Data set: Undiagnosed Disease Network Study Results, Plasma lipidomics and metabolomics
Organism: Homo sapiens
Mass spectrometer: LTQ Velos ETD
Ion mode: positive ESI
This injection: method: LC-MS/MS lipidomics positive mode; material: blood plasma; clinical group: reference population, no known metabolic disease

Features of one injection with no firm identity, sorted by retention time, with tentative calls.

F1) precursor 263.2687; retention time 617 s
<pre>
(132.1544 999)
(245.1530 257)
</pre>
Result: Ion formula probably C14H35N2O2+. A better scan would help confirm this. Some main peaks are unassigned, so the spectrum may be mixed.

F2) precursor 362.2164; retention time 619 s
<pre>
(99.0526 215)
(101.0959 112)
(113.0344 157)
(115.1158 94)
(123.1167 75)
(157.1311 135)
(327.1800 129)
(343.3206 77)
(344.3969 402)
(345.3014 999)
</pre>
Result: The ion is C17H32NO7+. A better scan would help confirm this.

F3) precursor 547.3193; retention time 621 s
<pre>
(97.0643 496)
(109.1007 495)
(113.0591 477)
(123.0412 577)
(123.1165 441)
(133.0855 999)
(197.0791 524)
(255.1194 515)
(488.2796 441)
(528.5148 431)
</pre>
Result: By mass alone: 133.0855 C6H13O3+, 123.1165 C9H15+, 109.1007 C8H13+, 97.0643 C6H9O+. Formula: undetermined. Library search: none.

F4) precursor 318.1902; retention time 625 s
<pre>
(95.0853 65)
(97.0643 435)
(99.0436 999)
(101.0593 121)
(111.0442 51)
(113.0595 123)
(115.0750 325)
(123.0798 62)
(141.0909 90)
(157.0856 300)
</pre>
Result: Ion C15H28NO6+, likely [M+NH4]+ of C15H24O6; structure open.
Assigned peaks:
m/z 95.0853 C7H11+
m/z 97.0643 C6H9O+
m/z 99.0436 C5H7O2+
m/z 101.0593 C5H9O2+
m/z 111.0442 C6H7O2+
m/z 113.0595 C6H9O2+
m/z 115.0750 C6H11O2+
m/z 123.0798 C8H11O+
m/z 141.0909 C8H13O2+
m/z 157.0856 C8H13O3+
Ranked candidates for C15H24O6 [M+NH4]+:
CC=COC1C(C2COC(C)(C)O2)OC2OC(C)(C)OC21 11%
none of these 89%

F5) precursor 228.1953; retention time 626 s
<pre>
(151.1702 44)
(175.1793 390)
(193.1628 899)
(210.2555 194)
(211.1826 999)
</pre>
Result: Ion formula probably C13H26NO2+. Some main peaks are unassigned, so the spectrum may be mixed.

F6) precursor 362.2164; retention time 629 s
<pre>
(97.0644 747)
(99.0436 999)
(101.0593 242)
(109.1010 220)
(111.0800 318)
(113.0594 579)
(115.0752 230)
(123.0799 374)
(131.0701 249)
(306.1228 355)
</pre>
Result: Ion C17H32NO7+, likely [M+NH4]+ of C17H28O7; structure open.
Assigned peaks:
m/z 97.0644 C6H9O+
m/z 99.0436 C5H7O2+
m/z 101.0593 C5H9O2+
m/z 109.1010 C8H13+
m/z 111.0800 C7H11O+
m/z 113.0594 C6H9O2+
m/z 115.0752 C6H11O2+
m/z 123.0799 C8H11O+
m/z 131.0701 C6H11O3+

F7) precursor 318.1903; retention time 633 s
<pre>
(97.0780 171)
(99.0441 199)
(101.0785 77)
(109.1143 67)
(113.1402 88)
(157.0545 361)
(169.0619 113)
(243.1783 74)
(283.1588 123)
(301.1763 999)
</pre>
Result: The ion is C15H28NO6+. A better scan would help confirm this. Some main peaks are unassigned, so the spectrum may be mixed.

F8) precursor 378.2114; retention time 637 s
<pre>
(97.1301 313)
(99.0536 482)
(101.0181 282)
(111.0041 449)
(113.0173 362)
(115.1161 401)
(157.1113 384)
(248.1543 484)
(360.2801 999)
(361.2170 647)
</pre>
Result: Formula: undetermined. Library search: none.

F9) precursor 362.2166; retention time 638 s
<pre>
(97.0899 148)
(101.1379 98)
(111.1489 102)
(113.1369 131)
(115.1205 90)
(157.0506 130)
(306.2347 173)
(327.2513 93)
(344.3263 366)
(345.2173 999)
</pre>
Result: The ion is C17H32NO7+. A better scan would help confirm this.

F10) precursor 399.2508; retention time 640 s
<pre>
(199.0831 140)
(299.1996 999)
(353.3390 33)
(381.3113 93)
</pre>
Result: The ion is C18H40O7P+. A better scan would help confirm this.

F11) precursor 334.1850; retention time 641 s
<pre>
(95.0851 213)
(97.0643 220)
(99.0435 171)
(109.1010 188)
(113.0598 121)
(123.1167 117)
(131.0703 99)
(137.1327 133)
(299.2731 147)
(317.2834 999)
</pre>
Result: Ion formula probably C15H28NO7+. The call may need more than this one scan.
Assigned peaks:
m/z 95.0851 C7H11+
m/z 97.0643 C6H9O+
m/z 99.0435 C5H7O2+
m/z 109.1010 C8H13+
m/z 113.0598 C6H9O2+
m/z 123.1167 C9H15+
m/z 131.0703 C6H11O3+
m/z 137.1327 C10H17+

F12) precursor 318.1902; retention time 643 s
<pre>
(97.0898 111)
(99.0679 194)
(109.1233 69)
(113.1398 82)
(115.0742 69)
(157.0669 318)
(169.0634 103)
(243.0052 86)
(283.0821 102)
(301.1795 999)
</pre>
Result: The ion is C15H28NO6+. A better scan would help confirm this. Some main peaks are unassigned, so the spectrum may be mixed.

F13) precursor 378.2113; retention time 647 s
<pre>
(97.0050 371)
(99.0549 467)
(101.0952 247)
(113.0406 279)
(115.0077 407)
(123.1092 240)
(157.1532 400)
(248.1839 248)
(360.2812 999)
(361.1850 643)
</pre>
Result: Losses from the precursor: NH3 to 361.1850. By mass alone: 99.0549 C4H7N2O+. Formula: undetermined. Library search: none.

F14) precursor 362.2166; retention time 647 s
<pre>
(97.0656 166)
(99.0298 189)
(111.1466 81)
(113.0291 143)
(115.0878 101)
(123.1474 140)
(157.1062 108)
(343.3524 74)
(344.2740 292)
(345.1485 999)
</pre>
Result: The ion is C17H32NO7+. A better scan would help confirm this.

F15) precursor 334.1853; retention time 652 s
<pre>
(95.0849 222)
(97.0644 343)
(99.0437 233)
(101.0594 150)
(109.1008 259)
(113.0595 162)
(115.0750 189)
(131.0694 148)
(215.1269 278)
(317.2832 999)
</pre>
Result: Ion formula probably C15H28NO7+. The call may need more than this one scan.
Assigned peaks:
m/z 95.0849 C7H11+
m/z 97.0644 C6H9O+
m/z 99.0437 C5H7O2+
m/z 101.0594 C5H9O2+
m/z 109.1008 C8H13+
m/z 113.0595 C6H9O2+
m/z 115.0750 C6H11O2+
m/z 131.0694 C6H11O3+
m/z 215.1269 C11H19O4+

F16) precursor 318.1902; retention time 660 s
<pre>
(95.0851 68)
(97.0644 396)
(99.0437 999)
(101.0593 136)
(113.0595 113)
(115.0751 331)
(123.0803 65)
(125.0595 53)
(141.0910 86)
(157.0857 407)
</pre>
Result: Ion C15H28NO6+, likely [M+NH4]+ of C15H24O6; structure open.
Assigned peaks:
m/z 95.0851 C7H11+
m/z 97.0644 C6H9O+
m/z 99.0437 C5H7O2+
m/z 101.0593 C5H9O2+
m/z 113.0595 C6H9O2+
m/z 115.0751 C6H11O2+
m/z 123.0803 C8H11O+
m/z 125.0595 C7H9O2+
m/z 141.0910 C8H13O2+
m/z 157.0857 C8H13O3+
Ranked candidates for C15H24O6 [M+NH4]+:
CC=COC1C(C2COC(C)(C)O2)OC2OC(C)(C)OC21 11%
none of these 89%

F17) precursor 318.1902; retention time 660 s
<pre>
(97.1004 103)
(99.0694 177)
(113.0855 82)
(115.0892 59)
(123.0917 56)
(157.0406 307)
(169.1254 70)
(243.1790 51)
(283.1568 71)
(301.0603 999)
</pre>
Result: The ion is C15H28NO6+. A better scan would help confirm this. Some main peaks are unassigned, so the spectrum may be mixed.

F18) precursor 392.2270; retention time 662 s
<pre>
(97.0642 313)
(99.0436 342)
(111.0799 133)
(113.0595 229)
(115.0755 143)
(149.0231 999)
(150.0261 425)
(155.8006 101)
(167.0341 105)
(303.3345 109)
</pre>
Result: By mass alone: 115.0755 C6H11O2+, 113.0595 C6H9O2+, 111.0799 C7H11O+, 99.0436 C5H7O2+. Formula: undetermined. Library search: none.

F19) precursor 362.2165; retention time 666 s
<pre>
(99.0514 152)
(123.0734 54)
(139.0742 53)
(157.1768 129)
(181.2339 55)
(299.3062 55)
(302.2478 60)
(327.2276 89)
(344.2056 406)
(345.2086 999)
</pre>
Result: Ion formula probably C17H32NO7+. A better scan would help confirm this.

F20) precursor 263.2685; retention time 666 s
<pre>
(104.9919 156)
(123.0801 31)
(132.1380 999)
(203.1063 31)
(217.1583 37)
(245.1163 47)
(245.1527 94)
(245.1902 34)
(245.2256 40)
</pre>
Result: Ion formula probably C14H35N2O2+.
Assigned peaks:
m/z 132.1380 C7H18NO+

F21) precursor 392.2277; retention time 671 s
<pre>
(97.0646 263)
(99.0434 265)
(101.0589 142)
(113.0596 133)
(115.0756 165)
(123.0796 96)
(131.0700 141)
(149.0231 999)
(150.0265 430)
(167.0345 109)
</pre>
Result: By mass alone: 131.0700 C6H11O3+, 115.0756 C6H11O2+, 113.0596 C6H9O2+, 97.0646 C6H9O+. Formula: undetermined. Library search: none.

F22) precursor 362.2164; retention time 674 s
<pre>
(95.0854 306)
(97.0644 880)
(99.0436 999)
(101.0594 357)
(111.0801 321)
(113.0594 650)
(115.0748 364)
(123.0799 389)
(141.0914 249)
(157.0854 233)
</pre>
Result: Ion C17H32NO7+, likely [M+NH4]+ of C17H28O7; structure open.
Assigned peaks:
m/z 95.0854 C7H11+
m/z 97.0644 C6H9O+
m/z 99.0436 C5H7O2+
m/z 101.0594 C5H9O2+
m/z 111.0801 C7H11O+
m/z 113.0594 C6H9O2+
m/z 115.0748 C6H11O2+
m/z 123.0799 C8H11O+
m/z 141.0914 C8H13O2+
m/z 157.0854 C8H13O3+

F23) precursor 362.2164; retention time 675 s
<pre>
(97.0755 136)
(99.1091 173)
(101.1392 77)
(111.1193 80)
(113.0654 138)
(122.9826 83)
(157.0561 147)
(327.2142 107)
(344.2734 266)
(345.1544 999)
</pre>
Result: The ion is C17H32NO7+. A better scan would help confirm this.

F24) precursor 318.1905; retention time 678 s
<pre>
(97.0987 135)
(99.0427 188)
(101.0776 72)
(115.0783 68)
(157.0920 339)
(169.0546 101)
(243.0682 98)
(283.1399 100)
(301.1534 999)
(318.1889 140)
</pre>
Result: The ion is C15H28NO6+. A better scan would help confirm this.

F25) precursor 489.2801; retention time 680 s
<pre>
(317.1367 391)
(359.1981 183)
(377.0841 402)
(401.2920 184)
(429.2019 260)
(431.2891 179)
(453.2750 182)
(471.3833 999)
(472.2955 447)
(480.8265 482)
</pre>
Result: Ion formula probably C26H42NaO7+. A better scan would help confirm this.

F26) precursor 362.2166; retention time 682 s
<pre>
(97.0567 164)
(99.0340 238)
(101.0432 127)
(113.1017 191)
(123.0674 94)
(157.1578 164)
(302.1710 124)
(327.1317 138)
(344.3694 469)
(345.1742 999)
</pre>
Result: The ion is C17H32NO7+. A better scan would help confirm this.

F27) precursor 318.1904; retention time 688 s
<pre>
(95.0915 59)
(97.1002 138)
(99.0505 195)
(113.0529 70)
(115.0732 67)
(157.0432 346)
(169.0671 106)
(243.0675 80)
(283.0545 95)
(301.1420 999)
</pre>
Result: The ion is C15H28NO6+. A better scan would help confirm this. Some main peaks are unassigned, so the spectrum may be mixed.

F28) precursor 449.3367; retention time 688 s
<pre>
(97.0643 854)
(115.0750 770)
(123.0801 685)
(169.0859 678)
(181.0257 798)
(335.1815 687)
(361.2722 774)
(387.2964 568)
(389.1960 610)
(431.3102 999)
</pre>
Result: Ion formula probably C26H45N2O4+. A better scan would help confirm this.

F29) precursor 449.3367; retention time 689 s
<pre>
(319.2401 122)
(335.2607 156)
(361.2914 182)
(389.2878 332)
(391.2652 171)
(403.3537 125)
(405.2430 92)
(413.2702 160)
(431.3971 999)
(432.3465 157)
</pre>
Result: Ion formula probably C26H45N2O4+. A better scan would help confirm this.

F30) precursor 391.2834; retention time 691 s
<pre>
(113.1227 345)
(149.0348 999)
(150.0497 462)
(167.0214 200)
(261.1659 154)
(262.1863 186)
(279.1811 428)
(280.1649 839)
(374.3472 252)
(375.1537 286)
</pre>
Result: Ion formula probably C24H39O4+. A better scan would help confirm this. Some main peaks are unassigned, so the spectrum may be mixed.

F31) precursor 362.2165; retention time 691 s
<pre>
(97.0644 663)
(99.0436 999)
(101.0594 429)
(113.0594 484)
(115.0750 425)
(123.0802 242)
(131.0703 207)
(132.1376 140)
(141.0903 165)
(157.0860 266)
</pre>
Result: Ion C17H32NO7+, likely [M+NH4]+ of C17H28O7; structure open.
Assigned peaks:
m/z 97.0644 C6H9O+
m/z 99.0436 C5H7O2+
m/z 101.0594 C5H9O2+
m/z 113.0594 C6H9O2+
m/z 115.0750 C6H11O2+
m/z 123.0802 C8H11O+
m/z 131.0703 C6H11O3+
m/z 141.0903 C8H13O2+
m/z 157.0860 C8H13O3+

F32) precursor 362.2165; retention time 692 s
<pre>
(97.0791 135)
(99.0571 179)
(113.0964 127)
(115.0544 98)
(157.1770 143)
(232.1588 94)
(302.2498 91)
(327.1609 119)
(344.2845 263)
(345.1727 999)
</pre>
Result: The ion is C17H32NO7+. A better scan would help confirm this.

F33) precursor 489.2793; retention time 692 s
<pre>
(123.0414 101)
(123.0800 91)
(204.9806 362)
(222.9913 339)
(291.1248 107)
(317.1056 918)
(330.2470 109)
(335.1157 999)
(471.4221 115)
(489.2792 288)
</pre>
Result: By mass alone: 123.0800 C8H11O+. Formula: undetermined. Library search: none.

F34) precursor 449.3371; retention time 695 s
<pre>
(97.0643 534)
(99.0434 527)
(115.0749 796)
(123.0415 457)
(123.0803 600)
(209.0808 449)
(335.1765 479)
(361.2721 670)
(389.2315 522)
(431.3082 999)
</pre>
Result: Ion formula probably C26H45N2O4+. A better scan would help confirm this.
